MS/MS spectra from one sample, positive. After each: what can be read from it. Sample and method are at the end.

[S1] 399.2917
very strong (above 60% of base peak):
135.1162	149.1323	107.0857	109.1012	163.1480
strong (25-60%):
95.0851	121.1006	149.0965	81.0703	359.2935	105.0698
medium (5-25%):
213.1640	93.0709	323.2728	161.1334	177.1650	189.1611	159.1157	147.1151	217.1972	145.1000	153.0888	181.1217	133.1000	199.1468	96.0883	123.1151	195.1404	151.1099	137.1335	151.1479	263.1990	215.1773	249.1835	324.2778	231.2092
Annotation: Likely Lithocholic acid, CC(CCC(=O)O)C1CCC2C3CCC4CC(O)CCC4(C)C3CCC12C or a close isomer (C24H40O3, [M+Na]+). Eluted at 439 s.
Structure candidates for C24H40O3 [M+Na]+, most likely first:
  Lithocholic acid, CC(CCC(=O)O)C1CCC2C3CCC4CC(O)CCC4(C)C3CCC12C, p=28%
  CC(CCC1CCC2C3CCC4CC(O)CCC4(C)C3CCC12C)C(=O)O, p=7%
  CC(CCC(=O)O)C1CCC2C3CCC4CC(O)CCC4C3CCCC12C, p=6%
  CC(CCC1CCC2C3C(O)CC4CCCCC4(C)C3CCC12C)C(=O)O, p=4%
  7alpha-Hydroxy-5beta-cholan-24-oic Acid, CC(CCC(=O)O)C1CCC2C3C(O)CC4CCCCC4(C)C3CCC12C, p=4%
  none of these, p=51%
Annotated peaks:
  m/z 213.1640 C16H21+ loss of C8H19NaO3
  m/z 181.1217 C11H17O2+
  m/z 163.1480 C12H19+
  m/z 161.1334 C12H17+
  m/z 159.1157 C12H15+
  m/z 151.1479 C11H19+
  m/z 149.1323 C11H17+
  m/z 149.0965 C10H13O+
  m/z 145.1000 C11H13+
  m/z 137.1335 C10H17+
  m/z 135.1162 C10H15+
  m/z 133.1000 C10H13+
  m/z 121.1006 C9H13+
  m/z 109.1012 C8H13+
  m/z 107.0857 C8H11+
  m/z 105.0698 C8H9+
  m/z 95.0851 C7H11+
  m/z 93.0709 C7H9+
  m/z 81.0703 C6H9+

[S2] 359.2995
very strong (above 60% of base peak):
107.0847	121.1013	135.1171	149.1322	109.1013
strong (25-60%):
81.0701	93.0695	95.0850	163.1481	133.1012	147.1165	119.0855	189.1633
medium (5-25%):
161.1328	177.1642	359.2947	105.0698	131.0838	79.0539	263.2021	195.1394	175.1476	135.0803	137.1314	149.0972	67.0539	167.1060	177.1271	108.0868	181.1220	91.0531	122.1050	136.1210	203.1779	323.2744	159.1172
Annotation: Ion formula probably C24H39O2+. This scan alone may not settle the call. Eluted at 440 s.
Annotated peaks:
  m/z 359.2947 C24H39O2+ (precursor)
  m/z 323.2744 C24H35+ loss of 2 H2O
  m/z 263.2021 C17H27O2+ loss of C7H12
  m/z 203.1779 C15H23+ loss of C9H16O2
  m/z 189.1633 C14H21+ loss of C10H18O2
  m/z 181.1220 C11H17O2+ loss of C13H22
  m/z 177.1642 C13H21+ loss of C11H18O2
  m/z 177.1271 C12H17O+ loss of C12H22O
  m/z 175.1476 C13H19+ loss of C11H20O2
  m/z 167.1060 C10H15O2+ loss of C14H24
  m/z 163.1481 C12H19+ loss of C12H20O2
  m/z 161.1328 C12H17+ loss of C12H22O2
  m/z 159.1172 C12H15+
  m/z 149.1322 C11H17+
  m/z 147.1165 C11H15+
  m/z 137.1314 C10H17+
  m/z 135.1171 C10H15+
  m/z 135.0803 C9H11O+
  m/z 133.1012 C10H13+
  m/z 131.0838 C10H11+
  m/z 121.1013 C9H13+
  m/z 119.0855 C9H11+
  m/z 109.1013 C8H13+
  m/z 107.0847 C8H11+
  m/z 105.0698 C8H9+
  m/z 95.0850 C7H11+
  m/z 93.0695 C7H9+
  m/z 91.0531 C7H7+
  m/z 81.0701 C6H9+
  m/z 79.0539 C6H7+
  m/z 67.0539 C5H7+

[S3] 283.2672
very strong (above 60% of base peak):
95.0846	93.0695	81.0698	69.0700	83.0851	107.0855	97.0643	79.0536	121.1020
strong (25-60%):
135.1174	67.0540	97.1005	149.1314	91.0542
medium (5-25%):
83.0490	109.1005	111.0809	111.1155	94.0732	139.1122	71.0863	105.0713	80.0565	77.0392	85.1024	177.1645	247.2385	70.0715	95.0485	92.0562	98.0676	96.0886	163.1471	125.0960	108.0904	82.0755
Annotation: Ion formula probably C18H35O2+. This scan alone may not settle the call. Eluted at 452 s.
Annotated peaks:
  m/z 247.2385 C18H31+ loss of 2 H2O
  m/z 149.1314 C11H17+ loss of C7H18O2
  m/z 139.1122 C9H15O+ loss of C9H20O
  m/z 135.1174 C10H15+ loss of C8H20O2
  m/z 125.0960 C8H13O+ loss of C10H22O
  m/z 121.1020 C9H13+ loss of C9H22O2
  m/z 111.1155 C8H15+ loss of C10H20O2
  m/z 111.0809 C7H11O+ loss of C11H24O
  m/z 109.1005 C8H13+ loss of C10H22O2
  m/z 107.0855 C8H11+ loss of C10H24O2
  m/z 97.1005 C7H13+ loss of C11H22O2
  m/z 97.0643 C6H9O+ loss of C12H26O
  m/z 95.0846 C7H11+ loss of C11H24O2
  m/z 95.0485 C6H7O+ loss of C12H28O
  m/z 93.0695 C7H9+ loss of C11H26O2
  m/z 91.0542 C7H7+ loss of C11H28O2
  m/z 85.1024 C6H13+ loss of C12H22O2
  m/z 83.0851 C6H11+
  m/z 83.0490 C5H7O+
  m/z 81.0698 C6H9+
  m/z 79.0536 C6H7+
  m/z 77.0392 C6H5+
  m/z 71.0863 C5H11+
  m/z 69.0700 C5H9+
  m/z 67.0540 C5H7+

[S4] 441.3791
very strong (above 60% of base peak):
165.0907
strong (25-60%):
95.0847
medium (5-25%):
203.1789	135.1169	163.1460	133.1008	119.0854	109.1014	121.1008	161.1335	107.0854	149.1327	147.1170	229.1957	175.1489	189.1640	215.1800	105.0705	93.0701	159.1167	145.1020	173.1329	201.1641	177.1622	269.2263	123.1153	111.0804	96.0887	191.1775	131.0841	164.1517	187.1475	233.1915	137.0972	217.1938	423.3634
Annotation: Likely Soyaspongenol C, CC1(C)C=CC2(C)CCC3(C)C(=CCC4C5(C)CCC(O)C(C)(CO)C5CCC43C)C2C1 (C30H48O2, [M+H]+). Class: Prenol lipids. This scan alone may not settle the call. Eluted at 462 s.
Structure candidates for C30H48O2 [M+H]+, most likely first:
  Soyaspongenol C, CC1(C)C=CC2(C)CCC3(C)C(=CCC4C5(C)CCC(O)C(C)(CO)C5CCC43C)C2C1, p=72%
  allobetulone, CC1(C)CCC23CCC4(C)C(CCC5C6(C)CCC(=O)C(C)(C)C6CCC54C)C2C1OC3, p=5%
  betulone, C=C(C)C1CCC2(CO)CCC3(C)C(CCC4C5(C)CCC(=O)C(C)(C)C5CCC43C)C12, p=4%
  none of these, p=19%
Annotated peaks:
  m/z 423.3634 C30H47O+ loss of H2O
  m/z 269.2263 C20H29+ loss of C10H20O2
  m/z 233.1915 C16H25O+
  m/z 229.1957 C17H25+
  m/z 217.1938 C16H25+
  m/z 215.1800 C16H23+
  m/z 203.1789 C15H23+
  m/z 201.1641 C15H21+
  m/z 191.1775 C14H23+
  m/z 189.1640 C14H21+
  m/z 187.1475 C14H19+
  m/z 177.1622 C13H21+
  m/z 175.1489 C13H19+
  m/z 173.1329 C13H17+
  m/z 165.0907 C10H13O2+
  m/z 163.1460 C12H19+
  m/z 161.1335 C12H17+
  m/z 159.1167 C12H15+
  m/z 149.1327 C11H17+
  m/z 147.1170 C11H15+
  m/z 145.1020 C11H13+
  m/z 137.0972 C9H13O+
  m/z 135.1169 C10H15+
  m/z 133.1008 C10H13+
  m/z 131.0841 C10H11+
  m/z 123.1153 C9H15+
  m/z 121.1008 C9H13+
  m/z 119.0854 C9H11+
  m/z 111.0804 C7H11O+
  m/z 109.1014 C8H13+
  m/z 107.0854 C8H11+
  m/z 105.0705 C8H9+
  m/z 95.0847 C7H11+
  m/z 93.0701 C7H9+

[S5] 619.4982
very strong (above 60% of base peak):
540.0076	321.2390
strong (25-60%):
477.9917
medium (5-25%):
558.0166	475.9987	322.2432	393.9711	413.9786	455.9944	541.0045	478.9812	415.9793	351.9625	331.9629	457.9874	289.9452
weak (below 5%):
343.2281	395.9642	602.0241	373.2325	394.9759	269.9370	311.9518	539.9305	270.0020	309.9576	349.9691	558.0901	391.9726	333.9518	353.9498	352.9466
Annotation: Ion formula C36H68NaO6+; adduct and structure open. Some main peaks are unassigned, so the spectrum may be mixed. Eluted at 466 s.

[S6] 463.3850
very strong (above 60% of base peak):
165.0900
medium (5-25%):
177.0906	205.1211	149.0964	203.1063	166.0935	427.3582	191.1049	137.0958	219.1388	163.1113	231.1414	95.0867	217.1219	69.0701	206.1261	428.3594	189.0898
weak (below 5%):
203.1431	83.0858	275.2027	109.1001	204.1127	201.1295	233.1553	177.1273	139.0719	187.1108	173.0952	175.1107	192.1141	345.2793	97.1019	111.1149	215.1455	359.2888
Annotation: C29H51O4+; most likely C29H50O4 as [M+H]+. No structure assigned. Class: Prenol lipids. This scan alone may not settle the call. Eluted at 520 s.
Structure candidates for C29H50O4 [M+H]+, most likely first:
  Cc1c(C)c2c(c(C)c1O)CCC(C)(CCCC(C)CCCC(C)(O)CCCC(C)(C)O)O2, p=20%
  Cc1c(C)c2c(c(C)c1O)CCC(C)(CCCC(C)CC(O)CC(C)CCCC(C)(C)O)O2, p=4%
  CC1=C(C)C(=O)C(CCC(C)(O)CCCC(C)CCCC(C)CCCC(C)CO)=C(C)C1=O, p=3%
  none of these, p=73%
Annotated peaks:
  m/z 427.3582 C29H47O2+ loss of 2 H2O
  m/z 219.1388 C14H19O2+
  m/z 217.1219 C14H17O2+
  m/z 205.1211 C13H17O2+
  m/z 203.1431 C14H19O+
  m/z 203.1063 C13H15O2+
  m/z 191.1049 C12H15O2+
  m/z 189.0898 C12H13O2+
  m/z 177.0906 C11H13O2+
  m/z 165.0900 C10H13O2+
  m/z 163.1113 C11H15O+
  m/z 149.0964 C10H13O+
  m/z 137.0958 C9H13O+
  m/z 109.1001 C8H13+
  m/z 95.0867 C7H11+
  m/z 83.0858 C6H11+
  m/z 69.0701 C5H9+

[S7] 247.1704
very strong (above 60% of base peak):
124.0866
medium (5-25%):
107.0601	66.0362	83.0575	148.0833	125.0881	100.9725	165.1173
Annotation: Ion formula probably C12H19N6+. This scan alone may not settle the call. Eluted at 534 s.
Annotated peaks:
  m/z 124.0866 C6H10N3+ loss of C6H9N3
  m/z 107.0601 C6H7N2+ loss of C6H12N4

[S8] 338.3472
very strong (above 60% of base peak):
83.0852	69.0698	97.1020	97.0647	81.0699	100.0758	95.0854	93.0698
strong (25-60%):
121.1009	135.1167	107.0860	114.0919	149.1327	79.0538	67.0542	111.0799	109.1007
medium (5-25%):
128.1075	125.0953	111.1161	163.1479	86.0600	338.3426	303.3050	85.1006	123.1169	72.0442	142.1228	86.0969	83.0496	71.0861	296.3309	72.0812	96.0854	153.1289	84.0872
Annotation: C22H44NO+; most likely C22H43NO as [M+H]+. No structure assigned. This scan alone may not settle the call. Eluted at 593 s.
Annotated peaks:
  m/z 338.3426 C22H44NO+ (precursor)
  m/z 303.3050 C22H39+ loss of H2O + NH3
  m/z 296.3309 C20H42N+ loss of C2H2O
  m/z 163.1479 C12H19+ loss of C10H25NO
  m/z 149.1327 C11H17+ loss of C11H27NO
  m/z 142.1228 C8H16NO+ loss of C14H28
  m/z 135.1167 C10H15+
  m/z 128.1075 C7H14NO+
  m/z 125.0953 C8H13O+
  m/z 123.1169 C9H15+
  m/z 121.1009 C9H13+
  m/z 114.0919 C6H12NO+
  m/z 111.1161 C8H15+
  m/z 111.0799 C7H11O+
  m/z 109.1007 C8H13+
  m/z 107.0860 C8H11+
  m/z 100.0758 C5H10NO+
  m/z 97.1020 C7H13+
  m/z 97.0647 C6H9O+
  m/z 95.0854 C7H11+
  m/z 93.0698 C7H9+
  m/z 86.0969 C5H12N+
  m/z 86.0600 C4H8NO+
  m/z 85.1006 C6H13+
  m/z 83.0852 C6H11+
  m/z 83.0496 C5H7O+
  m/z 81.0699 C6H9+
  m/z 79.0538 C6H7+
  m/z 72.0812 C4H10N+
  m/z 72.0442 C3H6NO+
  m/z 71.0861 C5H11+
  m/z 69.0698 C5H9+
  m/z 67.0542 C5H7+

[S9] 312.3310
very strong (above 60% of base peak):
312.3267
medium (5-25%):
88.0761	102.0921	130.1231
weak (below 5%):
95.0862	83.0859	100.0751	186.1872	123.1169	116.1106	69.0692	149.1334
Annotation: C20H42NO+; most likely C20H41NO as [M+H]+. No structure assigned. Eluted at 593 s.
Structure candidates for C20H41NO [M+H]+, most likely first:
  Icosanamide, CCCCCCCCCCCCCCCCCCCC(N)=O, p=13%
  none of these, p=87%
Annotated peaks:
  m/z 312.3267 C20H42NO+ (precursor)
  m/z 149.1334 C11H17+ loss of C9H25NO
  m/z 130.1231 C7H16NO+ loss of C13H26
  m/z 123.1169 C9H15+ loss of C11H27NO
  m/z 102.0921 C5H12NO+
  m/z 100.0751 C5H10NO+
  m/z 95.0862 C7H11+
  m/z 88.0761 C4H10NO+
  m/z 83.0859 C6H11+
  m/z 69.0692 C5H9+

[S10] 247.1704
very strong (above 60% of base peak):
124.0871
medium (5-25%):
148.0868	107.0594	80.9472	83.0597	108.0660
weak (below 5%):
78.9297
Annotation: Ion formula probably C12H19N6+. Eluted at 597 s.
Annotated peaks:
  m/z 148.0868 C8H10N3+ loss of C4H9N3
  m/z 124.0871 C6H10N3+ loss of C6H9N3
  m/z 107.0594 C6H7N2+ loss of C6H12N4
  m/z 83.0597 C4H7N2+ loss of C8H12N4

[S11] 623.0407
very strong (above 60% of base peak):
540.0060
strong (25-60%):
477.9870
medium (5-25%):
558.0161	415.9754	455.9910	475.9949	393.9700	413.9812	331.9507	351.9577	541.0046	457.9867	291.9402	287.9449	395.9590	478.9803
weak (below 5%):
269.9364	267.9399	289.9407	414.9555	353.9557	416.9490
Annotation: Likely inorganic or metal-containing ion. This scan alone may not settle the call. Eluted at 605 s.

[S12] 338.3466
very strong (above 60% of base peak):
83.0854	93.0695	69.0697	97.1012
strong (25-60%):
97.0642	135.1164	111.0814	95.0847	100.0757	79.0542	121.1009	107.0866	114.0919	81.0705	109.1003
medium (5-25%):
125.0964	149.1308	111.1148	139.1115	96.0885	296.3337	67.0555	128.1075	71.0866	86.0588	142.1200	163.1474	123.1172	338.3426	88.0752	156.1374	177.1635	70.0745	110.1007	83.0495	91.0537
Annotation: C22H44NO+; most likely C22H43NO as [M+H]+. No structure assigned. Eluted at 625 s.
Annotated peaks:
  m/z 338.3426 C22H44NO+ (precursor)
  m/z 177.1635 C13H21+ loss of C9H23NO
  m/z 163.1474 C12H19+ loss of C10H25NO
  m/z 156.1374 C9H18NO+ loss of C13H26
  m/z 149.1308 C11H17+ loss of C11H27NO
  m/z 142.1200 C8H16NO+ loss of C14H28
  m/z 139.1115 C9H15O+ loss of C13H29N
  m/z 135.1164 C10H15+
  m/z 128.1075 C7H14NO+
  m/z 125.0964 C8H13O+
  m/z 123.1172 C9H15+
  m/z 121.1009 C9H13+
  m/z 114.0919 C6H12NO+
  m/z 111.1148 C8H15+
  m/z 111.0814 C7H11O+
  m/z 109.1003 C8H13+
  m/z 107.0866 C8H11+
  m/z 100.0757 C5H10NO+
  m/z 97.1012 C7H13+
  m/z 97.0642 C6H9O+
  m/z 95.0847 C7H11+
  m/z 93.0695 C7H9+
  m/z 91.0537 C7H7+
  m/z 88.0752 C4H10NO+
  m/z 86.0588 C4H8NO+
  m/z 83.0854 C6H11+
  m/z 83.0495 C5H7O+
  m/z 81.0705 C6H9+
  m/z 79.0542 C6H7+
  m/z 71.0866 C5H11+
  m/z 69.0697 C5H9+
  m/z 67.0555 C5H7+

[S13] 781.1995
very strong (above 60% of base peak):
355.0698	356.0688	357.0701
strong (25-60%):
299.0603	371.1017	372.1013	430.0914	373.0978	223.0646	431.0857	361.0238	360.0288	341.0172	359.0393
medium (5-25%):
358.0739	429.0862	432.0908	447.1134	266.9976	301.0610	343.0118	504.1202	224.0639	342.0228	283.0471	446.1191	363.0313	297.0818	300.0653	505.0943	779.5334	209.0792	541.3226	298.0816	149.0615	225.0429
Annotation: Likely siloxane background ion. This scan alone may not settle the call. Eluted at 640 s.

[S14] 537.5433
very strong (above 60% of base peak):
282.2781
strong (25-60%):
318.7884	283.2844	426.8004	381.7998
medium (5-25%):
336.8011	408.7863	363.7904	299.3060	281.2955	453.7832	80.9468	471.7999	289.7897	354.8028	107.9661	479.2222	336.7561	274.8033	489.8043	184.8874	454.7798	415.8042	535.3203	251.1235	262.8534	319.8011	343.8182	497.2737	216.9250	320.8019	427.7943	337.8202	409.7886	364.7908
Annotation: Likely inorganic or metal-containing ion. Eluted at 649 s.

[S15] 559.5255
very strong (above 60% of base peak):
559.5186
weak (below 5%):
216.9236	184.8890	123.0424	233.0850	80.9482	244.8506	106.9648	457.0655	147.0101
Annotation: Ion formula probably C34H68N2NaO2+. This ion alone may not settle the call. Eluted at 654 s.

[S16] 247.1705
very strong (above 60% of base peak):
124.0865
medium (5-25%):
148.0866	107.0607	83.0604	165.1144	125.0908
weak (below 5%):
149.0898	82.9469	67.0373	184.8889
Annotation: Ion formula probably C12H19N6+. Eluted at 658 s.
Annotated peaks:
  m/z 165.1144 C8H13N4+ loss of C4H6N2
  m/z 148.0866 C8H10N3+ loss of C4H9N3
  m/z 124.0865 C6H10N3+ loss of C6H9N3
  m/z 107.0607 C6H7N2+ loss of C6H12N4
  m/z 83.0604 C4H7N2+ loss of C8H12N4

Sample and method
Source: Homo sapiens
MS platform: maXis
Preparation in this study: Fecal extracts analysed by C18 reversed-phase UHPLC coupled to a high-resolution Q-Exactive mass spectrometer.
Clinical group: ulcerative colitis
Material: feces
Dataset: IBD Severity Part 2 Human Samples
Tags: Human, IBD, Fecal, Serum
Repository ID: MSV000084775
